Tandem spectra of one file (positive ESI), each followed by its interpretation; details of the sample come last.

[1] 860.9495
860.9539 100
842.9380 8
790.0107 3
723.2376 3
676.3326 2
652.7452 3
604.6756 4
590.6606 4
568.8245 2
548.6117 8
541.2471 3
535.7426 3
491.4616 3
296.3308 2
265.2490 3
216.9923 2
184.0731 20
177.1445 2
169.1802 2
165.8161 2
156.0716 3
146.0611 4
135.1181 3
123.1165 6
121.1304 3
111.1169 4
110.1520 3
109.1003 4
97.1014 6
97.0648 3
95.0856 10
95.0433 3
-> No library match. Formula: undetermined. Mass differences fit H2O to 842.9380. Low-mass fragments fit 123.1165 C9H15+, 111.1169 C8H15+, 97.1014 C7H13+, 95.0856 C7H11+. Retention time: 74.1 min.

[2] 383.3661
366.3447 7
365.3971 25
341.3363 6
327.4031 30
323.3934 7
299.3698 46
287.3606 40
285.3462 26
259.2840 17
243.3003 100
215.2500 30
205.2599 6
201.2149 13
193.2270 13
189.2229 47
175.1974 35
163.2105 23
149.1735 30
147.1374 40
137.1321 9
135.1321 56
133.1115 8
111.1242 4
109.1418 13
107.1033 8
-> Composition C28H47+; not identified further. This scan alone may not settle the call. Some main peaks are unassigned, so the spectrum may be mixed. Retention time: 73.7 min.

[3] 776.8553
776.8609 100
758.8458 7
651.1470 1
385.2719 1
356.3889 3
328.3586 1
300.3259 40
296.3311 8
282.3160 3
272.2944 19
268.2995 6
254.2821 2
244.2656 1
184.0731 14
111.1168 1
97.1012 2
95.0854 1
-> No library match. Formula: undetermined. Mass differences fit H2O to 758.8458. Low-mass fragments fit 97.1012 C7H13+. Retention time: 73.9 min.

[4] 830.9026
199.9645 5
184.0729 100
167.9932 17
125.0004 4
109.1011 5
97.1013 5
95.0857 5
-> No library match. Formula: undetermined. Low-mass fragments fit 109.1011 C8H13+, 97.1013 C7H13+. Retention time: 74.1 min.

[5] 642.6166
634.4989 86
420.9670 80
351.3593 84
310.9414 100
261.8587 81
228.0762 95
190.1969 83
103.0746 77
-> Tentative composition C43H80NO2+. This scan alone may not settle the call. Retention time: 73.4 min.

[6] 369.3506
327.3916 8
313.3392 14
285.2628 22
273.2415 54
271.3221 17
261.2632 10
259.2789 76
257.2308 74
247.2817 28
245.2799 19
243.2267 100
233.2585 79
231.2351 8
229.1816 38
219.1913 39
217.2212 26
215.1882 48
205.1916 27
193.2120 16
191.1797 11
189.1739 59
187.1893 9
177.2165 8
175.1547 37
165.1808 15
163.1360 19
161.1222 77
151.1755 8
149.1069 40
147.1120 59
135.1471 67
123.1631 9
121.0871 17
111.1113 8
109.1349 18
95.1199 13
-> Composition C27H45+; not identified further. This scan alone may not settle the call. Some main peaks are unassigned, so the spectrum may be mixed. Retention time: 73.7 min.

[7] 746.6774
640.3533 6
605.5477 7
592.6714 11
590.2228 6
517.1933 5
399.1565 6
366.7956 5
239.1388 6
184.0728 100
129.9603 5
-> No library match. Tentative formulas, best first: C44H93NO5P+, score 0.11. Retention time: 73.6 min.

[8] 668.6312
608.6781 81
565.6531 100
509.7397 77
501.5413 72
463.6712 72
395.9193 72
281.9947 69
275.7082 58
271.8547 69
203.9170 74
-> Composition C45H82NO2+; not identified further. This scan alone may not settle the call. Retention time: 73.5 min.

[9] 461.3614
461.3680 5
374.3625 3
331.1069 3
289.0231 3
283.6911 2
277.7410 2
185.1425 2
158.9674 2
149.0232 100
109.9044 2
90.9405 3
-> Tentative composition C29H49O4+. Retention time: 74.3 min.
Candidates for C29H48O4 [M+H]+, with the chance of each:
- 17% 1-O-decyl 2-O-undecyl benzene-1,2-dicarboxylate, CCCCCCCCCCCOC(=O)c1ccccc1C(=O)OCCCCCCCCCC
- 5% 1-O-decyl 2-O-(9-methyldecyl) benzene-1,2-dicarboxylate, CCCCCCCCCCOC(=O)c1ccccc1C(=O)OCCCCCCCCC(C)C
- 4% 1-O-hexadecyl 2-O-(3-methylbutyl) benzene-1,2-dicarboxylate, CCCCCCCCCCCCCCCCOC(=O)c1ccccc1C(=O)OCCC(C)C
- 3% CCCCCCCCCCCCCCOC(=O)c1ccccc1C(=O)OC(C)CCC(C)C
- 3% 2-O-(8-methylnonyl) 1-O-undecyl benzene-1,2-dicarboxylate, CCCCCCCCCCCOC(=O)c1ccccc1C(=O)OCCCCCCCC(C)C
- 68% none of these
Peaks:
- 149.0232 C8H5O3+

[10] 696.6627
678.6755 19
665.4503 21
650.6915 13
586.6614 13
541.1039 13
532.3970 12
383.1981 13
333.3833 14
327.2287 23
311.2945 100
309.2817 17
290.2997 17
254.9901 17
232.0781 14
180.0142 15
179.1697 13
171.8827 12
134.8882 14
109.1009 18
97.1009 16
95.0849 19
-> Tentative composition C47H86NO2+. This scan alone may not settle the call. Retention time: 74.1 min.

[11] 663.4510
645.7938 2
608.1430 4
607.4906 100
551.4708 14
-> Composition C42H64O4P+; not identified further. This scan alone may not settle the call. Retention time: 73.9 min.

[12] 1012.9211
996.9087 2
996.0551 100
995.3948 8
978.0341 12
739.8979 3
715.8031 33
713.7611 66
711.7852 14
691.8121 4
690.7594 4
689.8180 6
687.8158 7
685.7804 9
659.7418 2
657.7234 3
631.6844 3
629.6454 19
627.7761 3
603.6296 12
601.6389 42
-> Tentative composition C65H122NO6+. Retention time: 73.4 min.

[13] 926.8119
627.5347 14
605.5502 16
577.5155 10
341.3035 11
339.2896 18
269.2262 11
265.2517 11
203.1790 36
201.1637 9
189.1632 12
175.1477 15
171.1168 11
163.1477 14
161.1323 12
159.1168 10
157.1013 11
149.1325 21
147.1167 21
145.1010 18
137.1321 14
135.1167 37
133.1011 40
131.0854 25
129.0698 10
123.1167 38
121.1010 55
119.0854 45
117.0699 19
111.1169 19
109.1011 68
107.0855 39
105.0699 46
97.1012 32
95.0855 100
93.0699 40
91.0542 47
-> C59H108NO6+; most likely C59H104O6 as [M+NH4]+. No structure assigned. Class: Glycerolipids. This scan alone may not settle the call. Retention time: 73.6 min.
Peaks:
- 91.0542 C7H7+
- 93.0699 C7H9+
- 95.0855 C7H11+
- 97.1012 C7H13+
- 105.0699 C8H9+
- 107.0855 C8H11+
- 109.1011 C8H13+
- 111.1169 C8H15+
- 117.0699 C9H9+
- 119.0854 C9H11+
- 121.1010 C9H13+
- 123.1167 C9H15+
- 129.0698 C10H9+
- 131.0854 C10H11+
- 133.1011 C10H13+
- 135.1167 C10H15+
- 137.1321 C10H17+
- 145.1010 C11H13+
- 147.1167 C11H15+
- 149.1325 C11H17+
- 157.1013 C12H13+
- 159.1168 C12H15+
- 161.1323 C12H17+
- 163.1477 C12H19+
- 171.1168 C13H15+
- 175.1477 C13H19+
- 189.1632 C14H21+
- 201.1637 C15H21+
- 203.1790 C15H23+
- 265.2517 C18H33O+
- 269.2262 C20H29+
- 339.2896 C21H39O3+
- 341.3035 C21H41O3+
- 577.5155 C37H69O4+
- 605.5502 C39H73O4+
- 627.5347 C41H71O4+

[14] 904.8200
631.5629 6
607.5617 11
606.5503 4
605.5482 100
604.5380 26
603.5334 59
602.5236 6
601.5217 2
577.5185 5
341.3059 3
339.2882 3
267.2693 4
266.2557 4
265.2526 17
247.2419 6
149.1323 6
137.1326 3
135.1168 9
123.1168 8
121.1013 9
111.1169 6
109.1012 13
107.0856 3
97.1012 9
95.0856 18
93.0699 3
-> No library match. Formula: undetermined. Low-mass fragments fit 149.1323 C11H17+, 135.1168 C10H15+, 123.1168 C9H15+, 121.1013 C9H13+, 111.1169 C8H15+, 109.1012 C8H13+, 97.1012 C7H13+, 95.0856 C7H11+. Retention time: 73.9 min.

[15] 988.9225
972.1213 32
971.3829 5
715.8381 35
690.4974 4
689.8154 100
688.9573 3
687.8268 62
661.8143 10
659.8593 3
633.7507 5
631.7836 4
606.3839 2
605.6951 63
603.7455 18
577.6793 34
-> Tentative composition C63H122NO6+. Retention time: 73.8 min.

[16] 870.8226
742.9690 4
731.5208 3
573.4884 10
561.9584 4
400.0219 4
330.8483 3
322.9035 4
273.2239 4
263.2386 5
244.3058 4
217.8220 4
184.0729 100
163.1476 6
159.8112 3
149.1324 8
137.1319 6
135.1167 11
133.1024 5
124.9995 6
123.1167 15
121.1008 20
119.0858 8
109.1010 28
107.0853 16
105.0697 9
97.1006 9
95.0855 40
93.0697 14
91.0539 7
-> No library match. Formula: undetermined. Low-mass fragments fit 163.1476 C12H19+, 149.1324 C11H17+, 137.1319 C10H17+, 135.1167 C10H15+, 123.1167 C9H15+, 121.1008 C9H13+, 119.0858 C9H11+, 109.1010 C8H13+, 107.0853 C8H11+, 105.0697 C8H9+, 97.1006 C7H13+, 95.0855 C7H11+, 93.0697 C7H9+, 91.0539 C7H7+. Retention time: 73.5 min.

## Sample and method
Organism or sample type: Mus musculus; MERS coronavirus
MS platform: LTQ Orbitrap Velos
Material: lung
Treatment: icMERS-CoV MA1 infection, 5x10^6 pfu
Time: day 4
Strain: C57BL/6J-hDPP4
Dose: 5x10^6 pfu
Method: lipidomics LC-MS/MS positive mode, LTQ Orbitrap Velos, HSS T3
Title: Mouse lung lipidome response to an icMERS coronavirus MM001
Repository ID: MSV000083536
